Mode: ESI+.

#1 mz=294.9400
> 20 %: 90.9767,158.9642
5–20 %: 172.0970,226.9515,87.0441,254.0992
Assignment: Likely inorganic or metal-containing ion. (p = 0.80). Retention 6.4 min.

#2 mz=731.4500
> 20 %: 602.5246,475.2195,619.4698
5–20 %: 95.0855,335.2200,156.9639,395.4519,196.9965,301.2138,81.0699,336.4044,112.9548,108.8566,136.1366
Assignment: By mass alone: 95.0855 C7H11+, 81.0699 C6H9+. Retention 6.3 min.

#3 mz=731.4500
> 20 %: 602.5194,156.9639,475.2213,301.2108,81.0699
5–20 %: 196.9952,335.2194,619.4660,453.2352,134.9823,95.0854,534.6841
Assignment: By mass alone: 95.0854 C7H11+, 81.0699 C6H9+. Retention 6.3 min.

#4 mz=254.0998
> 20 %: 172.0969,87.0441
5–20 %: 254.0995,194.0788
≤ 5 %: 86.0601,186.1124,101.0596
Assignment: [M+Na]+ of C10H17NO5; best candidate, uncertain: 2-[acetyl(2-acetyloxyethyl)amino]ethyl acetate, CC(=O)OCCN(CCOC(C)=O)C(C)=O. Class: Carboxylic acids and derivatives. (p = 0.65). Retention 6.4 min.
Structure candidates for C10H17NO5 [M+Na]+, most likely first: 2-[acetyl(2-acetyloxyethyl)amino]ethyl acetate, CC(=O)OCCN(CCOC(C)=O)C(C)=O 0.65; not listed 0.35
Fragment ions: m/z 254.0995 precursor; m/z 194.0788 C8H13NNaO3+ (C2H4O2 lost); m/z 172.0969 C8H14NO3+ (C2H3NaO2 lost); m/z 87.0441 C4H7O2+

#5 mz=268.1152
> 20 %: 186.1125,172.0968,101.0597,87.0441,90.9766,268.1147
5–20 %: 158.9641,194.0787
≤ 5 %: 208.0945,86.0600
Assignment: C11H19NNaO5+; most likely C11H19NO5 as [M+Na]+. No structure assigned. Another ion of the same compound would help confirm this. (p = 0.76). Retention 6.4 min.
Fragment ions: m/z 268.1147 precursor; m/z 208.0945 C9H15NNaO3+ (C2H4O2 lost); m/z 194.0787 C8H13NNaO3+ (C3H6O2 lost); m/z 186.1125 C9H16NO3+ (C2H3NaO2 lost); m/z 172.0968 C8H14NO3+ (C3H5NaO2 lost); m/z 101.0597 C5H9O2+; m/z 87.0441 C4H7O2+

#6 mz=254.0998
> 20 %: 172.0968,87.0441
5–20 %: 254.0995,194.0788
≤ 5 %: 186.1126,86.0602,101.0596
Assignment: [M+Na]+ of C10H17NO5; best candidate, uncertain: 2-[acetyl(2-acetyloxyethyl)amino]ethyl acetate, CC(=O)OCCN(CCOC(C)=O)C(C)=O. Class: Carboxylic acids and derivatives. (p = 0.65). Retention 6.3 min.
Structure candidates for C10H17NO5 [M+Na]+, most likely first: 2-[acetyl(2-acetyloxyethyl)amino]ethyl acetate, CC(=O)OCCN(CCOC(C)=O)C(C)=O 0.65; not listed 0.35
Fragment ions: m/z 254.0995 precursor; m/z 194.0788 C8H13NNaO3+ (C2H4O2 lost); m/z 172.0968 C8H14NO3+ (C2H3NaO2 lost); m/z 87.0441 C4H7O2+

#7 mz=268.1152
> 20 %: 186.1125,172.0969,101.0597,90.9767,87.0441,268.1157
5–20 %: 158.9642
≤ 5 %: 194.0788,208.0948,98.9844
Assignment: Best ion formula, uncertain: C11H19NNaO5+. Another ion of the same compound would help confirm this. (p = 0.62). Retention 6.4 min.
Fragment ions: m/z 268.1157 precursor; m/z 186.1125 C9H16NO3+ (C2H3NaO2 lost); m/z 172.0969 C8H14NO3+ (C3H5NaO2 lost); m/z 101.0597 C5H9O2+; m/z 87.0441 C4H7O2+

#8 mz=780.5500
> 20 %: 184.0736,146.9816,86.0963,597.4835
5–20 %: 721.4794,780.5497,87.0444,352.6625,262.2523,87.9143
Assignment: Likely the lipid PC 36:5 (C44H78NO8P, [M+H]+). (p = 0.80). Retention 6.3 min.
Fragment ions: m/z 780.5497 precursor; m/z 721.4794 C41H70O8P+ (C3H9N lost); m/z 262.2523 C18H32N+; m/z 184.0736 C5H15NO4P+; m/z 87.0444 C4H7O2+; m/z 86.0963 C5H12N+

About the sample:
Instrument: Q-Exactive
Run type: blank
Data set: Corn Time Laps II
Repository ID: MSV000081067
